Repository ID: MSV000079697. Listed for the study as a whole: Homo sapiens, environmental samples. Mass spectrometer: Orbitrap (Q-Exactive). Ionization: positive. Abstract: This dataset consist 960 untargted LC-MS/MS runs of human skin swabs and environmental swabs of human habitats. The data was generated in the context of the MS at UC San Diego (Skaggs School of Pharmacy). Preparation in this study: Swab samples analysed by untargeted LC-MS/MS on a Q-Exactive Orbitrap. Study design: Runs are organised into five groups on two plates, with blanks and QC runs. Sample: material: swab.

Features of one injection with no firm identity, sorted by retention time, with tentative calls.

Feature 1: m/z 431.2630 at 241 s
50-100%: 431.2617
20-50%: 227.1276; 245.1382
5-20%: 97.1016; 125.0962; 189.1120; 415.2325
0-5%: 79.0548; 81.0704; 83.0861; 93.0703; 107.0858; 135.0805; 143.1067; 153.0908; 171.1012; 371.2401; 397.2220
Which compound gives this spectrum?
Tentative formulas, best first: C22H39O8+ (97% of fragment height). Top candidate: [M+H]+ of C22H38O8. Assuming C22H39O8+: main product ions: 415.2325 C21H35O8+, 397.2220 C21H33O7+, 245.1382 C12H21O5+, 227.1276 C12H19O4+, 189.1120 C9H17O4+, 171.1012 C9H15O3+, 153.0908 C9H13O2+, 143.1067 C8H15O2+, 135.0805 C9H11O+, 107.0858 C8H11+, 97.1016 C7H13+, 93.0703 C7H9+, 83.0861 C6H11+, 81.0704 C6H9+, 79.0548 C6H7+. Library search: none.

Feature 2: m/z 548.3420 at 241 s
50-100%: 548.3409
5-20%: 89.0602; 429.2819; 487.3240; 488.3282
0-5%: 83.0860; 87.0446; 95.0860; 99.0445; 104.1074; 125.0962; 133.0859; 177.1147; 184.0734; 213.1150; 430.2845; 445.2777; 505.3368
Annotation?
Mass differences fit HNCO to 505.3368. By mass alone: 104.1074 C5H14NO+, 99.0445 C5H7O2+, 95.0860 C7H11+, 89.0602 C4H9O2+, 87.0446 C4H7O2+, 83.0860 C6H11+. Possible markers: 89.0602 (polyethylene glycol unit). No formula scored well. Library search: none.

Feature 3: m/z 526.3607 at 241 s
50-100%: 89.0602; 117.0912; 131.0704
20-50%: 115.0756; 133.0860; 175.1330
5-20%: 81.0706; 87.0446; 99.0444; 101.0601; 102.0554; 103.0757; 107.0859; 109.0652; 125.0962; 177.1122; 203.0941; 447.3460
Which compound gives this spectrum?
By mass alone: 117.0912 C6H13O2+, 115.0756 C6H11O2+, 109.0652 C7H9O+, 107.0859 C8H11+, 103.0757 C5H11O2+, 102.0554 C4H8NO2+, 101.0601 C5H9O2+, 99.0444 C5H7O2+, 89.0602 C4H9O2+, 87.0446 C4H7O2+, 81.0706 C6H9+. Possible markers: 89.0602 (polyethylene glycol unit). No formula scored well. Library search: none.

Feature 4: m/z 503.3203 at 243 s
50-100%: 503.3188 [C24H48NaO9+ (precursor)]
0-5%: 81.0705 [C6H9+]; 83.0861 [C6H11+]; 87.0445 [C4H7O2+]; 89.0602 [C4H9O2+]; 93.0712; 95.0870; 99.0444 [C5H7O2+]; 103.0757 [C5H11O2+]; 107.0870; 109.1014 [C8H13+]; 111.0820; 123.0807; 125.0962; 133.0859; 177.1123 [C8H17O4+]; 189.1145; 227.1309
Best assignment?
Tentative composition C24H48NaO9+. This ion alone may not settle the call.

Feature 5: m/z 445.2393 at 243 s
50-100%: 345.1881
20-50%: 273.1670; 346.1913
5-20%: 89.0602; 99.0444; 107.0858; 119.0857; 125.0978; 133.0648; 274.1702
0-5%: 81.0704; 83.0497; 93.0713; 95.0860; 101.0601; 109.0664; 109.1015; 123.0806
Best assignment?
By mass alone: 119.0857 C9H11+, 107.0858 C8H11+, 99.0444 C5H7O2+, 89.0602 C4H9O2+. No formula scored well. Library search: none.

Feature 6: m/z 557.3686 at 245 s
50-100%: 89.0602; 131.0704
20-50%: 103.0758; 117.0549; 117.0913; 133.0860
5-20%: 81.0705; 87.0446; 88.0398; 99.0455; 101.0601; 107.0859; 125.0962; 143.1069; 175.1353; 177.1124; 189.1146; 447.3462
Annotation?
By mass alone: 143.1069 C8H15O2+, 117.0913 C6H13O2+, 117.0549 C5H9O3+, 107.0859 C8H11+, 103.0758 C5H11O2+, 101.0601 C5H9O2+, 89.0602 C4H9O2+, 88.0398 C3H6NO2+, 87.0446 C4H7O2+, 81.0705 C6H9+. Possible markers: 89.0602 (polyethylene glycol unit). No formula scored well. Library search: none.

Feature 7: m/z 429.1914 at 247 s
50-100%: 133.0649 [C9H9O+]
20-50%: 89.0602; 377.2687
5-20%: 93.0704 [C7H9+]; 95.0859 [C7H11+]; 99.0445 [C5H7O2+]; 107.0858 [C8H11+]; 109.1015 [C8H13+]; 123.0807; 125.0962; 127.1118 [C8H15O+]; 133.0876; 134.0699; 155.1066 [C9H15O2+]; 224.1680; 242.1750; 359.2576; 395.2802
Annotation?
Tentative composition C24H29O7+. A better scan would help confirm this.

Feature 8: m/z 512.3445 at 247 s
50-100%: 131.0704 [C6H11O3+]
20-50%: 89.0602 [C4H9O2+]; 115.0756 [C6H11O2+]
5-20%: 87.0446 [C4H7O2+]; 93.0714; 95.0860 [C7H11+]; 97.0652 [C6H9O+]; 99.0445 [C5H7O2+]; 101.0602 [C5H9O2+]; 103.0758 [C5H11O2+]; 107.0859 [C8H11+]; 117.0913 [C6H13O2+]; 125.0962; 133.0860; 184.0762 [C12H10NO+]; 187.0969 [C9H15O4+]; 189.1146; 447.3474
Which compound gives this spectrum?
Likely formula C24H46O10 ([M+NH4]+, ion C24H50NO10+). A better scan would help confirm this.

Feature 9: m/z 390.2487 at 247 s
50-100%: 83.0861 [C6H11+]; 149.0233 [C8H5O3+]
20-50%: 101.0601 [C5H9O2+]; 111.0443 [C6H7O2+]; 129.0547 [C6H9O3+]; 147.0652 [C6H11O4+]
5-20%: 101.0965 [C6H13O+]; 128.0707 [C6H10NO2+]; 141.0911 [C8H13O2+]; 150.0267; 162.1124 [C7H16NO3+]; 167.0338 [C8H7O4+]; 211.1327 [C12H19O3+]; 229.1432 [C12H21O4+]; 272.1491 [C13H22NO5+]
0-5%: 84.0893; 144.1020; 347.2435
Which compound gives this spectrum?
Tentative composition C19H36NO7+. This spectrum alone may not be enough to confirm it.

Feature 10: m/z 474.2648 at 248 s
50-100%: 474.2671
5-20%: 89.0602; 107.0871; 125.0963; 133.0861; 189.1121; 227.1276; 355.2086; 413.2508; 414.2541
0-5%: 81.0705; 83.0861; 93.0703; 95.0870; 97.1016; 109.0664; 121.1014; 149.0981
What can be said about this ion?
By mass alone: 121.1014 C9H13+, 97.1016 C7H13+, 93.0703 C7H9+, 89.0602 C4H9O2+, 83.0861 C6H11+, 81.0705 C6H9+. Possible markers: 89.0602 (polyethylene glycol unit). No formula scored well. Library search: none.

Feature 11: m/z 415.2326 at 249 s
50-100%: 99.0445 [C5H7O2+]; 125.0962; 167.0702 [C9H11O3+]
20-50%: 81.0704 [C6H9+]; 83.0861 [C6H11+]; 93.0704 [C7H9+]; 95.0861 [C7H11+]; 97.0663; 97.1016 [C7H13+]; 107.0858 [C8H11+]; 109.1027; 135.1169 [C10H15+]; 143.0702 [C7H11O3+]; 181.0495 [C9H9O4+]; 189.1119 [C9H17O4+]; 191.0701 [C11H11O3+]; 227.1312; 415.2382 [C21H35O8+ (precursor)]
Best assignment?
Tentative composition C21H35O8+. A better scan would help confirm this.

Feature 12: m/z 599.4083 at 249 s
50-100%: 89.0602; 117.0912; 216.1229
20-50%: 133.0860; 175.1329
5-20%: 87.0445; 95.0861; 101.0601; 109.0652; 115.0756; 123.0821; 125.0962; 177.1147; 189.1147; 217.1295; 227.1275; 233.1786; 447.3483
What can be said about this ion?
By mass alone: 117.0912 C6H13O2+, 115.0756 C6H11O2+, 109.0652 C7H9O+, 101.0601 C5H9O2+, 95.0861 C7H11+, 89.0602 C4H9O2+, 87.0445 C4H7O2+. Possible markers: 89.0602 (polyethylene glycol unit). No formula scored well. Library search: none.

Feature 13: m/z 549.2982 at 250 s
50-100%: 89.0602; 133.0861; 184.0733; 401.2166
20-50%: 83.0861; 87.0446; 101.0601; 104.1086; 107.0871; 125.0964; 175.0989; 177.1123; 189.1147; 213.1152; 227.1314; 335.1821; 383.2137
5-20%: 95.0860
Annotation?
By mass alone: 101.0601 C5H9O2+, 95.0860 C7H11+, 89.0602 C4H9O2+, 87.0446 C4H7O2+, 83.0861 C6H11+. Possible markers: 89.0602 (polyethylene glycol unit). No formula scored well. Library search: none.

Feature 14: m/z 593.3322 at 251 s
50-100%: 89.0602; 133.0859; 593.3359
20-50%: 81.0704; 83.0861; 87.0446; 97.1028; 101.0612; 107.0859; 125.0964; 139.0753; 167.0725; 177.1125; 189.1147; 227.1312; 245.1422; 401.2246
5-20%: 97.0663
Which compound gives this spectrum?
By mass alone: 107.0859 C8H11+, 89.0602 C4H9O2+, 87.0446 C4H7O2+, 83.0861 C6H11+, 81.0704 C6H9+. Possible markers: 89.0602 (polyethylene glycol unit). No formula scored well. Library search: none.

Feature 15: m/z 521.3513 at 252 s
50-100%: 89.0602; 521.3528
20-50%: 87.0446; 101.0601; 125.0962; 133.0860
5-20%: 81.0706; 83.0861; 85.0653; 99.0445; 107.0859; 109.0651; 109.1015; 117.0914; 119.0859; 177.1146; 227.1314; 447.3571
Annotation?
By mass alone: 119.0859 C9H11+, 117.0914 C6H13O2+, 109.1015 C8H13+, 109.0651 C7H9O+, 107.0859 C8H11+, 101.0601 C5H9O2+, 99.0445 C5H7O2+, 89.0602 C4H9O2+, 87.0446 C4H7O2+, 85.0653 C5H9O+, 83.0861 C6H11+, 81.0706 C6H9+. Possible markers: 89.0602 (polyethylene glycol unit). No formula scored well. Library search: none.

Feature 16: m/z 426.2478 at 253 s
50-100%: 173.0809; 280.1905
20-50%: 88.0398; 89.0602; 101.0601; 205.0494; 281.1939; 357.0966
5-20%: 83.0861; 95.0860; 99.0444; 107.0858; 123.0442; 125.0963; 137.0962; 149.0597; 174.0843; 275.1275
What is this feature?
Mass differences fit C6H10O4 to 280.1905. Tentative formulas, best first: C22H36NO7+ (82% of fragment height). Assuming C22H36NO7+: main product ions: 280.1905 C16H26NO3+, 205.0494 C11H9O4+, 173.0809 C8H13O4+, 149.0597 C9H9O2+, 137.0962 C9H13O+, 123.0442 C7H7O2+, 107.0858 C8H11+, 101.0601 C5H9O2+, 99.0444 C5H7O2+, 95.0860 C7H11+, 89.0602 C4H9O2+, 83.0861 C6H11+. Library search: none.

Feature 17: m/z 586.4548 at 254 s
50-100%: 89.0602 [C4H9O2+]; 117.0912 [C6H13O2+]
20-50%: 133.0860; 175.1328 [C9H19O3+]
5-20%: 81.0705 [C6H9+]; 87.0445 [C4H7O2+]; 95.0860 [C7H11+]; 99.0445 [C5H7O2+]; 101.0601 [C5H9O2+]; 107.0859 [C8H11+]; 115.0756 [C6H11O2+]; 123.0822; 125.0963; 131.0704 [C6H11O3+]; 189.1147; 227.1273 [C12H19O4+]; 233.1742 [C12H25O4+]; 447.3466
Best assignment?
Likely formula C29H60O10 ([M+NH4]+, ion C29H64NO10+). Class: Organooxygen compounds. A better scan would help confirm this.
Ranked candidates for C29H60O10 [M+NH4]+: CCOCC(C)OCC(C)OCC(C)OCC(C)OCC(C)OCC(C)OCC(C)OCC(C)OCC(C)O 28%; CCOC(C)COC(C)COC(C)COC(C)COC(C)COC(C)COC(C)COC(C)COC(C)CO 22%; other 50%

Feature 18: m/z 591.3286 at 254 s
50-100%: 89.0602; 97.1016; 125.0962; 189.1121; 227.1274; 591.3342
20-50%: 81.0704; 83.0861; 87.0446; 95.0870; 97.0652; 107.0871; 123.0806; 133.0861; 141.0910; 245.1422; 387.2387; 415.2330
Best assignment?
By mass alone: 97.1016 C7H13+, 97.0652 C6H9O+, 89.0602 C4H9O2+, 87.0446 C4H7O2+, 83.0861 C6H11+, 81.0704 C6H9+. Possible markers: 89.0602 (polyethylene glycol unit). No formula scored well. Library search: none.

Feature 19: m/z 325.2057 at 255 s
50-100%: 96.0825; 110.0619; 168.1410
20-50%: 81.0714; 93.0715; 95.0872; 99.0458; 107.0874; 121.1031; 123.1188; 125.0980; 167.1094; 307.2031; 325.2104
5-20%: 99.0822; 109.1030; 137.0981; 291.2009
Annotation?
No formula scored well. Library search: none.

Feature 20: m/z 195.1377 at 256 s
50-100%: 95.0870; 107.0871; 109.1015 [C8H13+ (loss of C4H6O2)]; 149.1327 [C11H17+ (loss of CH2O2)]
20-50%: 81.0704 [C6H9+]; 89.0602; 93.0704 [C7H9+]; 109.0652 [C7H9O+ (loss of C5H10O)]; 111.0808 [C7H11O+ (loss of C5H8O)]; 113.9653; 125.0961; 133.1014; 135.0441; 135.1187; 139.0755 [C8H11O2+ (loss of C4H8)]; 153.0912 [C9H13O2+ (loss of C3H6)]; 167.1432 [C11H19O+ (loss of CO)]; 195.1408
Identity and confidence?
Likely formula C12H18O2 ([M+H]+, ion C12H19O2+).

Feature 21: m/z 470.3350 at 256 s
50-100%: 87.0446 [C4H7O2+]; 117.0912 [C6H13O2+]
20-50%: 89.0602 [C4H9O2+]; 175.1330 [C9H19O3+]; 217.1069 [C10H17O5+]; 280.1904
5-20%: 81.0704 [C6H9+]; 83.0861 [C6H11+]; 88.0398; 95.0860 [C7H11+]; 97.1027; 107.0858 [C8H11+]; 125.0962; 133.0860; 155.0702 [C8H11O3+]; 168.1407; 173.0812 [C8H13O4+]; 336.2278
Best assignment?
Likely formula C22H44O9 ([M+NH4]+, ion C22H48NO9+). A better scan would help confirm this.

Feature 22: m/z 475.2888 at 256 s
50-100%: 475.2878 [C28H43O4S+ (precursor)]
5-20%: 89.0602; 125.0978; 133.0861; 143.1198; 371.2404 [C24H35OS+]; 429.2825 [C27H41O2S+ (loss of CH2O2)]
0-5%: 81.0705 [C6H9+]; 83.0862 [C6H11+]; 93.0704 [C7H9+]; 95.0860 [C7H11+]; 99.0445 [C5H7O2+]; 101.0601 [C5H9O2+]; 107.0871; 128.0708; 133.1013; 227.1272 [C12H19O4+]; 430.2876
What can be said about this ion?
Tentative composition C28H43O4S+. A better scan would help confirm this.
Ranked candidates for C28H42O4S [M+H]+: CSC(=O)CCC1(C)C(C)CCC2(C)C3CCC4(C)CCC(C)(C(=O)O)CC4C3=CC(=O)C12 10%; other 90%

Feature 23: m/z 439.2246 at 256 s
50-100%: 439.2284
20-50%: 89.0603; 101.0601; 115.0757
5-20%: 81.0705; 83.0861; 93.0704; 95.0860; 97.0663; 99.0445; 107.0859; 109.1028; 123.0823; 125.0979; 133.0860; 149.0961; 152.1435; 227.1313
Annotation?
By mass alone: 152.1435 C10H18N+, 115.0757 C6H11O2+, 107.0859 C8H11+, 101.0601 C5H9O2+, 99.0445 C5H7O2+, 95.0860 C7H11+, 93.0704 C7H9+, 89.0603 C4H9O2+, 83.0861 C6H11+, 81.0705 C6H9+. Possible markers: 89.0603 (polyethylene glycol unit). No formula scored well. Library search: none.

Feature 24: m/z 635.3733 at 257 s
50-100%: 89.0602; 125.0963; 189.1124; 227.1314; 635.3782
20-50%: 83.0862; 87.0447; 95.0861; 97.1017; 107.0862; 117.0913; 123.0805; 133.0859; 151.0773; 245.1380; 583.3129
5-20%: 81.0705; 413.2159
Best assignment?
By mass alone: 117.0913 C6H13O2+, 107.0862 C8H11+, 97.1017 C7H13+, 95.0861 C7H11+, 89.0602 C4H9O2+, 87.0447 C4H7O2+, 83.0862 C6H11+, 81.0705 C6H9+. Possible markers: 89.0602 (polyethylene glycol unit). No formula scored well. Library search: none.

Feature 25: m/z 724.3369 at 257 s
50-100%: 155.0702 [C8H11O3+]; 173.0808 [C8H13O4+]
20-50%: 217.1069 [C10H17O5+]; 345.1540 [C16H25O8+]
5-20%: 111.0443 [C6H7O2+]; 174.0841; 346.1574; 389.1801 [C18H29O9+]; 517.2277 [C24H37O12+]
0-5%: 83.0496 [C5H7O+]; 101.0601; 129.0547; 156.0736; 218.1101; 390.1830; 518.2306; 561.2531; 689.3005 [C32H49O16+ (loss of H2O + NH3)]
Which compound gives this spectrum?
Likely formula C32H50O17 ([M+NH4]+, ion C32H54NO17+). Class: Carboxylic acids and derivatives.
